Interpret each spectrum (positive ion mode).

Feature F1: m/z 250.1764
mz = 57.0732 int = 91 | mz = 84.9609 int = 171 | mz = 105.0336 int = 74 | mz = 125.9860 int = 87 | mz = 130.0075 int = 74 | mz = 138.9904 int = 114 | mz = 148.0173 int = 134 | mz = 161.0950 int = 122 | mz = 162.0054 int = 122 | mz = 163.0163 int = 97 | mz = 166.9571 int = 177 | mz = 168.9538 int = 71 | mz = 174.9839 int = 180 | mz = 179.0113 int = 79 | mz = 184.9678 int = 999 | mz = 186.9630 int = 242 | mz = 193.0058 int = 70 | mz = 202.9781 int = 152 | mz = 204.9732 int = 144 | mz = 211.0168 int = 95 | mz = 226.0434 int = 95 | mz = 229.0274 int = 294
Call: Ion formula C13H25NNaO2+; adduct and structure open. Another ion of the same compound would help confirm this. Some main peaks are unassigned, so the spectrum may be mixed. tR 7.3 min.

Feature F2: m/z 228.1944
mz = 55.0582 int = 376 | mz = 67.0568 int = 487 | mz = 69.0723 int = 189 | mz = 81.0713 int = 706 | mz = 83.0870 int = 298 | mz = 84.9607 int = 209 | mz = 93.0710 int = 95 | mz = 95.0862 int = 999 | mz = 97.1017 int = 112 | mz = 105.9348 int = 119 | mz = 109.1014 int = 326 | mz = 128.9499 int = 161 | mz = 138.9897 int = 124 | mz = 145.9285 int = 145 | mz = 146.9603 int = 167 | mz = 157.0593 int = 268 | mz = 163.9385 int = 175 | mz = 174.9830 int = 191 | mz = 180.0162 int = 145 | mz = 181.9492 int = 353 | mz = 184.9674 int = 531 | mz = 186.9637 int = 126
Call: Ion formula C13H26NO2+; adduct and structure open. This scan alone may not settle the call. Some main peaks are unassigned, so the spectrum may be mixed. tR 7.4 min.

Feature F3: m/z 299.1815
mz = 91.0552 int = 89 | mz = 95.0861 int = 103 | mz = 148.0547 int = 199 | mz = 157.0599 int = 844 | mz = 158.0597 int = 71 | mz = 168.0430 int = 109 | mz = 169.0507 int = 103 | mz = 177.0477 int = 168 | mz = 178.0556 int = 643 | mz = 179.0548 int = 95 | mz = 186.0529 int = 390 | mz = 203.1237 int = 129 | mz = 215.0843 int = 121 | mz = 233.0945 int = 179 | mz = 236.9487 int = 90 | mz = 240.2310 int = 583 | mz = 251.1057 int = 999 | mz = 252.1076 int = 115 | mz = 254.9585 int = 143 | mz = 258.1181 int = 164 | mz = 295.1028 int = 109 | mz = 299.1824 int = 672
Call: Small ions: 95.0861 C7H11+, 91.0552 C7H7+. No formula scored well. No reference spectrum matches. tR 7.5 min.

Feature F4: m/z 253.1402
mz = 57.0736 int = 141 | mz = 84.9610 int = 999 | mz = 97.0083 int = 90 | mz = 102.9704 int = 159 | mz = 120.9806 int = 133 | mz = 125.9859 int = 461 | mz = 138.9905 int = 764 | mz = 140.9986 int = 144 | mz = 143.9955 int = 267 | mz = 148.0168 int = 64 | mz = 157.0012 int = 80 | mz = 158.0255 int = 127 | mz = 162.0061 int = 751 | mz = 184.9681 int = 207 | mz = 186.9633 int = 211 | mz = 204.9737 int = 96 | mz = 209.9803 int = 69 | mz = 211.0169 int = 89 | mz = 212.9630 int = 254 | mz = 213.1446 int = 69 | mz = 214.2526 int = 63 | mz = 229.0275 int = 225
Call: Tentative composition C12H22NaO4+. This spectrum alone may not be enough to confirm it. Some main peaks are unassigned, so the spectrum may be mixed. tR 7.5 min.

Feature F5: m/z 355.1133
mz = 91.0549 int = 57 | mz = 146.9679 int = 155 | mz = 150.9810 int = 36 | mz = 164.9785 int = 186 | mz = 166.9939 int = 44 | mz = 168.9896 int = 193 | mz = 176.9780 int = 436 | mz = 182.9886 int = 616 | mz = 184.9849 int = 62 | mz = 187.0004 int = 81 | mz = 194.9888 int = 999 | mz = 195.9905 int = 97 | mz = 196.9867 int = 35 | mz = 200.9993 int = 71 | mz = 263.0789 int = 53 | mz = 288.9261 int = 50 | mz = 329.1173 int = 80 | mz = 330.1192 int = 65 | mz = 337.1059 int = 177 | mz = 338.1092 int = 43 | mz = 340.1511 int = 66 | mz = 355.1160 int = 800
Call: Ion C18H20NaO6+, likely [M+Na]+ of C18H20O6; structure open. tR 7.5 min.
Peak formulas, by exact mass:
m/z 91.0549 C7H7+
m/z 166.9939 C5H4NaO5+
m/z 194.9888 C6H4NaO6+
m/z 337.1059 C18H18NaO5+
m/z 355.1160 precursor

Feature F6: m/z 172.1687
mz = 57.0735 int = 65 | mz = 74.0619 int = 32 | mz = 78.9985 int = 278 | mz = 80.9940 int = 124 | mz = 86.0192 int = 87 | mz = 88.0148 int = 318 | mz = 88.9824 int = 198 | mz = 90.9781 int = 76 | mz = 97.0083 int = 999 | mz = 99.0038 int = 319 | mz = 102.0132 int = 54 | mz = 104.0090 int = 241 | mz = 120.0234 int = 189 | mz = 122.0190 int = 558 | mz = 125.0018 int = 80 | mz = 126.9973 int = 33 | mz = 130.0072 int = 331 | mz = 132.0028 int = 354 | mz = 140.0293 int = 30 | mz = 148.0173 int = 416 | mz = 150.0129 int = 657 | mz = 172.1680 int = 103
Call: Tentative composition C10H22NO+. Some main peaks are unassigned, so the spectrum may be mixed. tR 7.7 min.

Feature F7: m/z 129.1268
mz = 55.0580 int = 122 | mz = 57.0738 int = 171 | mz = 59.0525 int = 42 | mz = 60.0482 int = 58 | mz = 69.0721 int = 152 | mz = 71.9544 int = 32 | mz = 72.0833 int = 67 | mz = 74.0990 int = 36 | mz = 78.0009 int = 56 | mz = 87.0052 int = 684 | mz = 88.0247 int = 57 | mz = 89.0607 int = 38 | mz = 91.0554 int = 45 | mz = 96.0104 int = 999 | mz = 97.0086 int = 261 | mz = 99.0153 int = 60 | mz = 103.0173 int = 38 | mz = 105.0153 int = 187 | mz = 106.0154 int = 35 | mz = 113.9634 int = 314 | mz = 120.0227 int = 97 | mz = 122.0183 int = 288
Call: Tentative composition C8H17O+. Another ion of the same compound would help confirm this. Some main peaks are unassigned, so the spectrum may be mixed. tR 7.8 min.

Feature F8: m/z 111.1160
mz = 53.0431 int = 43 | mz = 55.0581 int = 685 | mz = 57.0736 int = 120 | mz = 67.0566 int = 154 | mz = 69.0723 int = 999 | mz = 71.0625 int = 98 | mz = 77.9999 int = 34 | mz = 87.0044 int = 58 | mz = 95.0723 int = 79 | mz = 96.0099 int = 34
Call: Ion formula C8H15+; adduct and structure open. This scan alone may not settle the call. Some main peaks are unassigned, so the spectrum may be mixed. tR 7.9 min.

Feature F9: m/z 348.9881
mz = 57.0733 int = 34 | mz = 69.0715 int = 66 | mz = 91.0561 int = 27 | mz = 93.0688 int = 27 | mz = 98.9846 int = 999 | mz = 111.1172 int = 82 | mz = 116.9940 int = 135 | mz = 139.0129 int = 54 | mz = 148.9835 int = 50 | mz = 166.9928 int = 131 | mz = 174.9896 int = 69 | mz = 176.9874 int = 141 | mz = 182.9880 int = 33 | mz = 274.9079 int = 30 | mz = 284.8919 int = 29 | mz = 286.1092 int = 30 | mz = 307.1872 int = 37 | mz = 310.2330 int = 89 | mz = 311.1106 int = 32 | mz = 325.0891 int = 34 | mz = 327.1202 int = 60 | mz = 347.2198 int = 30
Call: Small ions: 139.0129 C5H3N2O3+, 111.1172 C8H15+. No formula scored well. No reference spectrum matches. tR 8.0 min.

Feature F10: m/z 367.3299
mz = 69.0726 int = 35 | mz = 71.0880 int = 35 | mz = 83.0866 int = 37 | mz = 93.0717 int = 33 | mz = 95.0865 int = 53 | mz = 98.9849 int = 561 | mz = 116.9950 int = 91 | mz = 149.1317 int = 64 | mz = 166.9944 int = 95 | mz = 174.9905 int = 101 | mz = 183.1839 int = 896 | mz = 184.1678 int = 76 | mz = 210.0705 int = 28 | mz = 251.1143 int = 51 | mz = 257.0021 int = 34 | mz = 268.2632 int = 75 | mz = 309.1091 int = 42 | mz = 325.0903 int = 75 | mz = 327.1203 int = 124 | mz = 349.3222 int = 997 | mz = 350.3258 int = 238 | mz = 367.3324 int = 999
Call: Neutral losses: H2O to 349.3222. Small ions: 95.0865 C7H11+. No formula scored well. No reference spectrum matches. tR 8.0 min.

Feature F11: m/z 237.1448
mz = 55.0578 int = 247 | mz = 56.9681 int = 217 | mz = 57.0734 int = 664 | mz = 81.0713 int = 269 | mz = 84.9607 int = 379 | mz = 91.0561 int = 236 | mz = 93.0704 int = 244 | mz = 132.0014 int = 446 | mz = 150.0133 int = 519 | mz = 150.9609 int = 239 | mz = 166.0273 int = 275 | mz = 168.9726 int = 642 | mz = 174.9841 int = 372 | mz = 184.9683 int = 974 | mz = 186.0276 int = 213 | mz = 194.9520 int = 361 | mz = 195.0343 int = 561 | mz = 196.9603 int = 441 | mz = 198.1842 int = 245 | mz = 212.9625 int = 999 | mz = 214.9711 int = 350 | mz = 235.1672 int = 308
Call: No formula scored well. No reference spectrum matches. tR 8.1 min.

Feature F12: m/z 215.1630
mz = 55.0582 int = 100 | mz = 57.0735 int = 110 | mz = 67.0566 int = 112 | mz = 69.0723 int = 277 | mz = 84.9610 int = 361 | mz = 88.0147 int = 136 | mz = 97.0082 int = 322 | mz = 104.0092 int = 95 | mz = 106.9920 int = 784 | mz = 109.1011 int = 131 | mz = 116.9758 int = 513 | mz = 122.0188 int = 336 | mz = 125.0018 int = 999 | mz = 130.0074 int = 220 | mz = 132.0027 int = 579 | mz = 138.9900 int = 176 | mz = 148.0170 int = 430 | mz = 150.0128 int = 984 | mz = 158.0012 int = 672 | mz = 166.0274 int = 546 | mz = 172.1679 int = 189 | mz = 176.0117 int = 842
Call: Small ions: 109.1011 C8H13+. No formula scored well. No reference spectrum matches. tR 8.1 min.

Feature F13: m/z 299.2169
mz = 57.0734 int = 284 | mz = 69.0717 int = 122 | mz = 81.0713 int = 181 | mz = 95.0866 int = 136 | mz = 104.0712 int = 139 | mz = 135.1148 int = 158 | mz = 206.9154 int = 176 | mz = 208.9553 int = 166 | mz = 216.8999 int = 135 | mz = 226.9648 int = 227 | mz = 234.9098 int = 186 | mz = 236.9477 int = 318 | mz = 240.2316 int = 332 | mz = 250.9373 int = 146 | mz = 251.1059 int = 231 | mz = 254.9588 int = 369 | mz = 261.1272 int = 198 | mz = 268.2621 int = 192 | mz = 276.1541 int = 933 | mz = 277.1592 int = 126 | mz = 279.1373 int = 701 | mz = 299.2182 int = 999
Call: Small ions: 95.0866 C7H11+. No formula scored well. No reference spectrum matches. tR 8.3 min.

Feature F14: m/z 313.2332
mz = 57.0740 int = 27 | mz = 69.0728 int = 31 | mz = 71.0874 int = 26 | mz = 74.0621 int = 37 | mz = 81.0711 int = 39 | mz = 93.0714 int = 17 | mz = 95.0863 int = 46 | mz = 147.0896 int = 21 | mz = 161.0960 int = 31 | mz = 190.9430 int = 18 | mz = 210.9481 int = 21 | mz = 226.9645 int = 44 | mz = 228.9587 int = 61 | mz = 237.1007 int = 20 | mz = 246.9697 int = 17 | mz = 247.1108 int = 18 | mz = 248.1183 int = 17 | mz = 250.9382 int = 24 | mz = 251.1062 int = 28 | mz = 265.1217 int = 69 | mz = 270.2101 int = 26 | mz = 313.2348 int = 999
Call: Small ions: 95.0863 C7H11+, 81.0711 C6H9+. No formula scored well. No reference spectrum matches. tR 8.4 min.

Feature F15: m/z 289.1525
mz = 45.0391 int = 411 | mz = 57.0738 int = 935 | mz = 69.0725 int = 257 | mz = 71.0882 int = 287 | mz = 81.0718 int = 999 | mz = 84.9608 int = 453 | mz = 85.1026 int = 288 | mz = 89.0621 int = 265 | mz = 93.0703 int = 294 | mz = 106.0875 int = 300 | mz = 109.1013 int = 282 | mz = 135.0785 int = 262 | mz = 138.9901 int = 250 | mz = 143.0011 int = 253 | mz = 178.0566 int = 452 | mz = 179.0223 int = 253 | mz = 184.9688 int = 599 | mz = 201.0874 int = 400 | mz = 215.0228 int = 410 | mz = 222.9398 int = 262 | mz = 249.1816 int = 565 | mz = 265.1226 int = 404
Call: Ion formula C12H27NaO4P+; adduct and structure open. Another ion of the same compound would help confirm this. Some main peaks are unassigned, so the spectrum may be mixed. tR 8.5 min.

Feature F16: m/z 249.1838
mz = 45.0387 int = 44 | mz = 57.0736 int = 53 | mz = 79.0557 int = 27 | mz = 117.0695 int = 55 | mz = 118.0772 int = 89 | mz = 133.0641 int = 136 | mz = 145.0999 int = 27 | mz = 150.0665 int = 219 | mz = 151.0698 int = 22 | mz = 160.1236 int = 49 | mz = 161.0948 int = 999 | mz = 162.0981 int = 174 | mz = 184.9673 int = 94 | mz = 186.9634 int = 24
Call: Tentative composition C16H25O2+. This scan alone may not settle the call. tR 8.6 min.

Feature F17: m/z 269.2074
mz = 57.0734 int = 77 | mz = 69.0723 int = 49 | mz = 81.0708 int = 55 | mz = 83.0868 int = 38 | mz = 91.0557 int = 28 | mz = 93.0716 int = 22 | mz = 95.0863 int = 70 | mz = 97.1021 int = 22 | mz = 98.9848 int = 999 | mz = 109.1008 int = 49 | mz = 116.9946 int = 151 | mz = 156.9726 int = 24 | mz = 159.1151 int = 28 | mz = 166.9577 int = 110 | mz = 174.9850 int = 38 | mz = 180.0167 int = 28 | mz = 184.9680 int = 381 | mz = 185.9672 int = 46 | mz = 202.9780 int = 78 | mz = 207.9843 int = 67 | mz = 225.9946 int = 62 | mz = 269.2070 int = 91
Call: Small ions: 95.0863 C7H11+, 81.0708 C6H9+. No formula scored well. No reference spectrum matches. tR 8.6 min.

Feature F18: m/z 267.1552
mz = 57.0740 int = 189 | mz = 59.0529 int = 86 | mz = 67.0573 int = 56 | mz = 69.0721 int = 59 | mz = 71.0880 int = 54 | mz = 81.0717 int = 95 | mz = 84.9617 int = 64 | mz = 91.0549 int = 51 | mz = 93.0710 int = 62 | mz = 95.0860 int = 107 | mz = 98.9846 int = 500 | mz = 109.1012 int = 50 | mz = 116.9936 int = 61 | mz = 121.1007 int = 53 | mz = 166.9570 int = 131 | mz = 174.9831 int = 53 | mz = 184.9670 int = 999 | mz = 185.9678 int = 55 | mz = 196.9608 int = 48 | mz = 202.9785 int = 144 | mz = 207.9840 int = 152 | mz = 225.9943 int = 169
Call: Ion formula C13H24NaO4+; adduct and structure open. Another ion of the same compound would help confirm this. Some main peaks are unassigned, so the spectrum may be mixed. tR 8.7 min.

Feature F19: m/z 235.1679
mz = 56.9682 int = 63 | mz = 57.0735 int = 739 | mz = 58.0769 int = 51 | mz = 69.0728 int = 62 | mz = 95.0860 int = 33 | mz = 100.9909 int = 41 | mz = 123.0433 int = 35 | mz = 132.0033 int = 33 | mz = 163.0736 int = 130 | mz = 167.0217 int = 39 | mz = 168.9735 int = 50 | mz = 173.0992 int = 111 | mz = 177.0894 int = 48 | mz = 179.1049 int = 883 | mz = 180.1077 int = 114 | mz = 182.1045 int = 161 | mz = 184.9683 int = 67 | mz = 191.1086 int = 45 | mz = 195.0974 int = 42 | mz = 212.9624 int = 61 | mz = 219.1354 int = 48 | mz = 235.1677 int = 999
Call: Ion C15H23O2+, likely [M+H]+ of C15H22O2; structure open. tR 8.8 min.

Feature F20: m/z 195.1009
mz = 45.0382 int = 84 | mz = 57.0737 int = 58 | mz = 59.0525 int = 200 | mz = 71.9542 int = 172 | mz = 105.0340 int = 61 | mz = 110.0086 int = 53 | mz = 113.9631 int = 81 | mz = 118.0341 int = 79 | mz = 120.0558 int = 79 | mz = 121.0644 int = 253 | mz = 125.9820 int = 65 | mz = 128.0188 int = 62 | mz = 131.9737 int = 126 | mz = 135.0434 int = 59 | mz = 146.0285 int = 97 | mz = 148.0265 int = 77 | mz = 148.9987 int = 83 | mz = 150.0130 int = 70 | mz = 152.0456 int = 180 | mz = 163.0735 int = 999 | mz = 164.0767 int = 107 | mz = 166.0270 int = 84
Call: Ion C11H15O3+, likely [M+H]+ of C11H14O3; structure open. Some main peaks are unassigned, so the spectrum may be mixed. tR 8.9 min.

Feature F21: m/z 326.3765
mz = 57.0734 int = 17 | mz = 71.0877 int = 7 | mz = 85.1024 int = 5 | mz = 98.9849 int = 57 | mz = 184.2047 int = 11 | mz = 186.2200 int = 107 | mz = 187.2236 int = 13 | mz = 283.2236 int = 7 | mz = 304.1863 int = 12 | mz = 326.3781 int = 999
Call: Ion formula C22H48N+; adduct and structure open. This scan alone may not settle the call. tR 8.9 min.

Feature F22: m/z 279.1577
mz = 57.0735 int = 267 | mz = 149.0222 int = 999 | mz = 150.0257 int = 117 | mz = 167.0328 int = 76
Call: Tentatively Dibutyl phthalate, CCCCOC(=O)c1ccccc1C(=O)OCCCC or a related isomer (C16H22O4, [M+H]+). tR 9.1 min.
Peak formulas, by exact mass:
m/z 149.0222 C8H5O3+
m/z 167.0328 C8H7O4+
Chance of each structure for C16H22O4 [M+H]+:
Dibutyl phthalate, CCCCOC(=O)c1ccccc1C(=O)OCCCC 0.55
Diisobutyl phthalate, CC(C)COC(=O)c1ccccc1C(=O)OCC(C)C 0.11
none of these 0.34

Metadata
Species: Taonia atomaria
MS platform: LCMS-qTOF
Preparation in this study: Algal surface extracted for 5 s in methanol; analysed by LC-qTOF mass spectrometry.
Material: algal surface extract
Extract: methanol, 5 s surface dip
Project: Taonia atomaria EMPREINTES project
Tags: Seaweed Surface Metabolomics
Repository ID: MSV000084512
